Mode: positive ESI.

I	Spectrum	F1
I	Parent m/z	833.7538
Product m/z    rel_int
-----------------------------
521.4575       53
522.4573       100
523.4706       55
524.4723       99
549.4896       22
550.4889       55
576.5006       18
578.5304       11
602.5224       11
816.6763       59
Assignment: Tentative composition C53H101O6+. Observed at 9.5 min.

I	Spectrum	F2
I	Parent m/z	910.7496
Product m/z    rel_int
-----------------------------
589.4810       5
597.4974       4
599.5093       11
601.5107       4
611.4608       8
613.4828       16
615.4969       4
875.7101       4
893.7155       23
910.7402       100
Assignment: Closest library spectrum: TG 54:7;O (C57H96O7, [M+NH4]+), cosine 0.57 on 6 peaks; too weak to name it. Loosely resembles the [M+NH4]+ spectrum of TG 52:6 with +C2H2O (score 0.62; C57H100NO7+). Observed at 9.1 min.

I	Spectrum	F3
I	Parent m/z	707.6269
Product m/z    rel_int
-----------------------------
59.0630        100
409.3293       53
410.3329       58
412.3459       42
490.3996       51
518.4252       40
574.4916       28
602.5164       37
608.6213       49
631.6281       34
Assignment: The ion is C43H83N2O5+. Another ion of the same compound would help confirm this. Observed at 8.6 min.

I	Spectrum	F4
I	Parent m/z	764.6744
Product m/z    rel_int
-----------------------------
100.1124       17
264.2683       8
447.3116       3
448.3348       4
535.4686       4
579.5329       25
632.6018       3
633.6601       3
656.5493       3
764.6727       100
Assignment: Tentative composition C47H90NO6+. Observed at 9.0 min.

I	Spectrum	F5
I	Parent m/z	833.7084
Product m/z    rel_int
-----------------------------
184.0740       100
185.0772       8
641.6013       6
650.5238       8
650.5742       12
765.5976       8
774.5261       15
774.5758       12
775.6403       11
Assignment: Ion C47H98N2O7P+, likely [M+H]+ of C47H97N2O7P; structure open. Observed at 8.1 min.

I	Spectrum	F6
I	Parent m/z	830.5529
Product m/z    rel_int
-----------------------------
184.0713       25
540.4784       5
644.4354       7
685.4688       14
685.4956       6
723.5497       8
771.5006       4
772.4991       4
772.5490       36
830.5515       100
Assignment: Peaks explained: 772.5490 C42H79NO9P+, 685.4956 C42H70O5P+, 540.4784 C36H62NO2+. Tentative composition C44H81NO11P+. Observed at 5.3 min.

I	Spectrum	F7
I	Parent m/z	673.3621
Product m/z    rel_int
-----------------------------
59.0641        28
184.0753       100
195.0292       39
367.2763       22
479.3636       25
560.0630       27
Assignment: Candidate ion formulas, none certain: C41H50N2NaO5+, score 0.10. Observed at 5.2 min.

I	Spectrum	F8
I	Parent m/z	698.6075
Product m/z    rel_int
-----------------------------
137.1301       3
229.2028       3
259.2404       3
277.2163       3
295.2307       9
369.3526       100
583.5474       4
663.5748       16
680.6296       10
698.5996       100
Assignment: Mass differences fit H2O + NH3 to 663.5748. Candidate ion formulas, none certain: C45H80NO4+, score 0.54. Observed at 8.7 min.

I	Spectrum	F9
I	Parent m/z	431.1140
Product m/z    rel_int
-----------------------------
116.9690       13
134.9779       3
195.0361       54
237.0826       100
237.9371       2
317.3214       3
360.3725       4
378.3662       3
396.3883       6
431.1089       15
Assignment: Candidate ion formulas, none certain: C21H18F3N4OS+, score 0.40. Observed at 3.8 min.

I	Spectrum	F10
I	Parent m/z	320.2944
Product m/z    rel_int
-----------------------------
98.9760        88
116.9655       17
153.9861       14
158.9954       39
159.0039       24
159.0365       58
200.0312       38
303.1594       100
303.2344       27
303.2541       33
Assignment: No annotation. Observed at 3.7 min.

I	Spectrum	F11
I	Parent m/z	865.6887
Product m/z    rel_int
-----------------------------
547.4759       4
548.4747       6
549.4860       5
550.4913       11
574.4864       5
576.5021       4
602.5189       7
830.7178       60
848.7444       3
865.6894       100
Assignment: The ion is C53H94NaO7+. Another ion of the same compound would help confirm this. Observed at 9.1 min.

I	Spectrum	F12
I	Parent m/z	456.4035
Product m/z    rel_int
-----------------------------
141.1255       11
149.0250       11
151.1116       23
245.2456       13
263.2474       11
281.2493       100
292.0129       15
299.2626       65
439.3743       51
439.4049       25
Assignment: Fragment formulas: 281.2493 C18H33O2+, 151.1116 C10H15O+. The ion is C27H54NO4+. Observed at 4.3 min.

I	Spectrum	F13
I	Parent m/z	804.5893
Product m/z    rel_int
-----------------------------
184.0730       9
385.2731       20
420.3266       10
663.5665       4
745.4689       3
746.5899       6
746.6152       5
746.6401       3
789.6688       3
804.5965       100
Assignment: The ion is C47H83NO7P+. Class: Glycerophospholipids. A better scan would help confirm this. Observed at 7.8 min.

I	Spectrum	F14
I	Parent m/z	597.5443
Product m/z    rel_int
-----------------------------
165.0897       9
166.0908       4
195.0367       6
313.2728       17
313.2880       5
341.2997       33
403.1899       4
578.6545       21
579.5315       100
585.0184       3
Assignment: Tentative composition C37H73O5+. Observed at 8.5 min.

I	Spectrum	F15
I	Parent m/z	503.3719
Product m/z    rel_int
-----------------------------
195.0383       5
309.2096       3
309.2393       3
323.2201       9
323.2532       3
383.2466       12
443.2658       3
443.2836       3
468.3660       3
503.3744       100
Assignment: Tentative composition C29H52NaO5+. Another ion of the same compound would help confirm this. Observed at 3.5 min.

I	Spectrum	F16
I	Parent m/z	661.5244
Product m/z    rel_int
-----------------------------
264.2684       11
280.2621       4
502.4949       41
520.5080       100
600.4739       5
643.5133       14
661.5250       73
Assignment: Mass differences fit H2O to 643.5133, C2H8NO4P to 520.5080. Main product ions: 600.4739 C34H67NO5P+, 520.5080 C34H66NO2+, 264.2684 C18H34N+. Likely the lipid PE-Cer 34:1;O2 (C36H73N2O6P, [M+H]+). Observed at 6.0 min.

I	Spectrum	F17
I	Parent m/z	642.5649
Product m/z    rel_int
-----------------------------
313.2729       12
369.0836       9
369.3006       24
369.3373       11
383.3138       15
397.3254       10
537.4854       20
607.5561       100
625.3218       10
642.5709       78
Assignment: Tentative composition C38H76NO6+. Observed at 8.6 min.

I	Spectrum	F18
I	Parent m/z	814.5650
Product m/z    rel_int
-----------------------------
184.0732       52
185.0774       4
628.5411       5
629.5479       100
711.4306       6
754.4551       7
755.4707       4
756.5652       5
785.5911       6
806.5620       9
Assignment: Tentative composition C46H82NNaO7P+. Another ion of the same compound would help confirm this. Observed at 6.5 min.

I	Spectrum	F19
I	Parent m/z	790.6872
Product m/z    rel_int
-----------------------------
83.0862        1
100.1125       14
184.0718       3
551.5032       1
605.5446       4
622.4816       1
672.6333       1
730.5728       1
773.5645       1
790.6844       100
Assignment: Low-mass fragments fit 100.1125 C6H14N+, 83.0862 C6H11+. Observed at 9.0 min.

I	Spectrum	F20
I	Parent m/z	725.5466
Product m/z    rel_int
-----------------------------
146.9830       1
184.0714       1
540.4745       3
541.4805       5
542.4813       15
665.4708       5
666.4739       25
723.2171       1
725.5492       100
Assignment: Mass differences fit C3H9N to 666.4739. Likely the lipid SM 34:2;O2 (C39H77N2O6P, [M+Na]+). The selected precursor is its M+2 isotope peak. Observed at 5.4 min.

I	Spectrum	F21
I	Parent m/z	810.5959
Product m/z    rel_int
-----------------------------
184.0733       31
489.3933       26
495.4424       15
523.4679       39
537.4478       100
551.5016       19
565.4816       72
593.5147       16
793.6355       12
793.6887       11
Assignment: Fragment formulas: 565.4816 C35H65O5+, 489.3933 C31H53O4+, 184.0733 C5H15NO4P+. Tentative composition C46H85NO8P+. Class: Glycerophospholipids. Observed at 9.2 min.

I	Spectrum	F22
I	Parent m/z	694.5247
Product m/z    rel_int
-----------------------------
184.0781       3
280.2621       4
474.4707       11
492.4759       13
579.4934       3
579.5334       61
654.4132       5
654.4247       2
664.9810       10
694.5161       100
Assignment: Likely inorganic or metal-containing ion. Observed at 5.2 min.

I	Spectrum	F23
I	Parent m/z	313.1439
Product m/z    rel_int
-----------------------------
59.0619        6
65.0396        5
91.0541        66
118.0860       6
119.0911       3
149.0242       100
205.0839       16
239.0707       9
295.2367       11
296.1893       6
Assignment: Likely Benzyl butyl phthalate, CCCCOC(=O)c1ccccc1C(=O)OCc1ccccc1 or a close isomer (C19H20O4, [M+H]+). Class: Benzene and substituted derivatives. Observed at 4.4 min.
Candidates for C19H20O4 [M+H]+, with the chance of each: Benzyl butyl phthalate, CCCCOC(=O)c1ccccc1C(=O)OCc1ccccc1: 44% | not listed: 56%

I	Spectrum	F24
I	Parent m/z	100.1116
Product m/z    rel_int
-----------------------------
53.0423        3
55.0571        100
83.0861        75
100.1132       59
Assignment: Mass differences fit NH3 to 83.0861. Tentative composition C6H14N+. A better scan would help confirm this. Observed at 5.1 min.

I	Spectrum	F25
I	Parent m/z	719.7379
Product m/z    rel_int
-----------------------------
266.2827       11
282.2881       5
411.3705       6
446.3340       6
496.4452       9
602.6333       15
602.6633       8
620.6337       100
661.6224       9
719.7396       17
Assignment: Candidate ion formulas, none certain: C47H95N2O2+, score 0.28. Observed at 8.9 min.

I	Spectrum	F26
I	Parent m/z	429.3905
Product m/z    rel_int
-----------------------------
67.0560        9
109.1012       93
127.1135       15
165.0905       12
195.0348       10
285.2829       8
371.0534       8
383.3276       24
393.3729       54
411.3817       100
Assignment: Mass differences fit H2O to 411.3817. Tentative composition C26H53O4+. This spectrum alone may not be enough to confirm it. Observed at 4.7 min.

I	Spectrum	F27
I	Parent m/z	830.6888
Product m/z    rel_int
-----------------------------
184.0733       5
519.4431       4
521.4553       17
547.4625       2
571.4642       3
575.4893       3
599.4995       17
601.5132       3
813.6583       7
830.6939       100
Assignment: No annotation. Observed at 9.2 min.

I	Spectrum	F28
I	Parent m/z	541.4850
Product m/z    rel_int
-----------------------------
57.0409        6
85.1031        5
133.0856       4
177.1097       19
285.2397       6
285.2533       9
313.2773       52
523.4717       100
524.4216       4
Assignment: Tentative composition C33H65O5+. Another ion of the same compound would help confirm this. Observed at 7.4 min.

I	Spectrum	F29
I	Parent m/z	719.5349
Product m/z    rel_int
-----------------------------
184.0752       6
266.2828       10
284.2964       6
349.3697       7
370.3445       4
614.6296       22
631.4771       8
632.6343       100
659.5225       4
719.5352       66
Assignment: The ion is C45H76KO4+. Another ion of the same compound would help confirm this. Observed at 8.6 min.

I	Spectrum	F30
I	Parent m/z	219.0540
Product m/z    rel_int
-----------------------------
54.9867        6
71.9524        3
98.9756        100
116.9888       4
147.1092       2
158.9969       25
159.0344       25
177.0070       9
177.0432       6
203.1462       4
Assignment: Likely metal adduct ion. Observed at 3.8 min.

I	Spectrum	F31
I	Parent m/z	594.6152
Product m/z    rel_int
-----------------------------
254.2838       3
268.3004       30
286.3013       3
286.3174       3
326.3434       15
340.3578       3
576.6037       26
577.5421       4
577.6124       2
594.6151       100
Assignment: Tentative composition C39H80NO2+. Observed at 8.8 min.

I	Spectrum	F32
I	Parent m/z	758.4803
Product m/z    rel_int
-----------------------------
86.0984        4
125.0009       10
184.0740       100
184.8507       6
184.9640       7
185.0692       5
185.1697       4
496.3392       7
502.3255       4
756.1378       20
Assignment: Candidate ion formulas, none certain: C36H73NO13P+, score 0.09. Observed at 6.4 min.

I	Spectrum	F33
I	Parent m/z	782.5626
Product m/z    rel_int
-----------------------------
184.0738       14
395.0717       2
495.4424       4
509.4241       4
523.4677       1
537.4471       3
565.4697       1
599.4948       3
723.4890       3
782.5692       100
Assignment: Mass differences fit C3H9N to 723.4890. Tentative composition C42H82NNaO8P+. Class: Glycerophospholipids. Observed at 8.9 min.

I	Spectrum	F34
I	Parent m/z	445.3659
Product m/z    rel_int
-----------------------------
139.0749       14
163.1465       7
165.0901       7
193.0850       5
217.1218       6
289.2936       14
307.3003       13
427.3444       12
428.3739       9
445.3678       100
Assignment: Tentative composition C29H49O3+. This spectrum alone may not be enough to confirm it. Observed at 7.4 min.

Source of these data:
Sample origin: Homo sapiens
Sample metadata: treatment: electroconvulsive therapy; method: QTOF positive mode; time: about 3 weeks, before tenth ECT; clinical group: treatment-resistant depression; material: blood plasma
Study: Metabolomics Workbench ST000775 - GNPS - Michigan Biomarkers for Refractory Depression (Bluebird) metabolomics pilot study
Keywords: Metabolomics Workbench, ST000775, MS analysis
